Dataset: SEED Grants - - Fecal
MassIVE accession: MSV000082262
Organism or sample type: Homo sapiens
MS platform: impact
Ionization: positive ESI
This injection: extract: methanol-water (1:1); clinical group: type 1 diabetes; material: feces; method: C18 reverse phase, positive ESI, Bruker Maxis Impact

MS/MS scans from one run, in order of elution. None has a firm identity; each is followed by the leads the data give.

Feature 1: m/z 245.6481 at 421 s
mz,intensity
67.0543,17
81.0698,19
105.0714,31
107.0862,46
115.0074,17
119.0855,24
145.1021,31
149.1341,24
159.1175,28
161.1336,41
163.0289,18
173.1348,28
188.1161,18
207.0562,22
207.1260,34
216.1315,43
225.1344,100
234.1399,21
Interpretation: Unassigned.

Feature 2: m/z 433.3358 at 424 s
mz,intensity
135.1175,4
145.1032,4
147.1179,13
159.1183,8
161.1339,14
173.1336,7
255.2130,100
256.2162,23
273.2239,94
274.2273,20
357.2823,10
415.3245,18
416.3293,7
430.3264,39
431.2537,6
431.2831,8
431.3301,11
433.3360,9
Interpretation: Tentatively Barbourgenin, CC1C2C(CC3C4CCC5CC(O)CCC5(C)C4CCC32C)OC12CCC(CO)CO2 or a related isomer (C27H44O4, [M+H]+). (p = 0.50).
Peak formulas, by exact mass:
  433.3360 = precursor
  415.3245 = C27H43O3+ loss of H2O
  357.2823 = C24H37O2+ loss of C3H8O2
  273.2239 = C19H29O+ loss of C8H16O3
  255.2130 = C19H27+ loss of C8H18O4
  173.1336 = C13H17+
  161.1339 = C12H17+
  159.1183 = C12H15+
  147.1179 = C11H15+

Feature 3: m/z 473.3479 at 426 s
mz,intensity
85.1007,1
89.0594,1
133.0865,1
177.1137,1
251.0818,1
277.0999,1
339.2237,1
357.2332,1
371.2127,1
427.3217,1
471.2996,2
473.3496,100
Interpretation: Tentative composition C26H49O7+.

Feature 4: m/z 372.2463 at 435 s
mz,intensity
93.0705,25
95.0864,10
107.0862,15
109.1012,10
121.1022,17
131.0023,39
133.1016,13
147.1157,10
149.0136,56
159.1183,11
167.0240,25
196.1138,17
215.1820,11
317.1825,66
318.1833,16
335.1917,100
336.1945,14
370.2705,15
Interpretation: Small ions: 121.1022 C9H13+, 95.0864 C7H11+.

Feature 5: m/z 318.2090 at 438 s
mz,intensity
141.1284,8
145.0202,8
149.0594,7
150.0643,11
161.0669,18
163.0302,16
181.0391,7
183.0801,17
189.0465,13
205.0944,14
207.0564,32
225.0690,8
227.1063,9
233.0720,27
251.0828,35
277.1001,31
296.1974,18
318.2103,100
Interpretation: Not annotated.

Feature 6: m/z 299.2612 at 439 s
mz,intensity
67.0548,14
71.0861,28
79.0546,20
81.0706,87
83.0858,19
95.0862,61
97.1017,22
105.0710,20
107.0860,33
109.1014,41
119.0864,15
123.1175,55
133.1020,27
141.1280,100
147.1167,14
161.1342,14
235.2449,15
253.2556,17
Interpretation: Tentatively 10-Oxooctadecanoic acid, CCCCCCCCC(=O)CCCCCCCCC(=O)O (C18H34O3, [M+H]+). (p = 0.51).
Chance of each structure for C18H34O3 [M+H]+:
  0.51 10-Oxooctadecanoic acid, CCCCCCCCC(=O)CCCCCCCCC(=O)O
  0.49 not listed
Peak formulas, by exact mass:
  253.2556 = C17H33O+ loss of CH2O2
  235.2449 = C17H31+ loss of CH2O2 + H2O
  161.1342 = C12H17+ loss of C6H18O3
  147.1167 = C11H15+ loss of C7H20O3
  141.1280 = C9H17O+ loss of C9H18O2
  133.1020 = C10H13+ loss of C8H22O3
  123.1175 = C9H15+ loss of C9H20O3
  119.0864 = C9H11+ loss of C9H24O3
  109.1014 = C8H13+ loss of C10H22O3
  107.0860 = C8H11+ loss of C10H24O3
  105.0710 = C8H9+ loss of C10H26O3
  97.1017 = C7H13+
  95.0862 = C7H11+
  83.0858 = C6H11+
  81.0706 = C6H9+
  79.0546 = C6H7+
  71.0861 = C5H11+
  67.0548 = C5H7+

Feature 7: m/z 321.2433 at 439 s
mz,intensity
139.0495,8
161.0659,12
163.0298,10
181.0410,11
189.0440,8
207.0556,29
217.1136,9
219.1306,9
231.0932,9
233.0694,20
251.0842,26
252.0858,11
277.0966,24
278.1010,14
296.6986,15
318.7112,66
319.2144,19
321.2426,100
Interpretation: The ion is C18H34NaO3+. Another ion of the same compound would help confirm this. Some main peaks are unassigned, so the spectrum may be mixed.

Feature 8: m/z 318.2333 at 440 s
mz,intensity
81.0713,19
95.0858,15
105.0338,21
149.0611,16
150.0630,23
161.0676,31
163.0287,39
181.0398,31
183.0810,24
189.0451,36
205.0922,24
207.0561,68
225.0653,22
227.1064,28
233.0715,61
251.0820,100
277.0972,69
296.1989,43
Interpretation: Small ions: 81.0713 C6H9+.
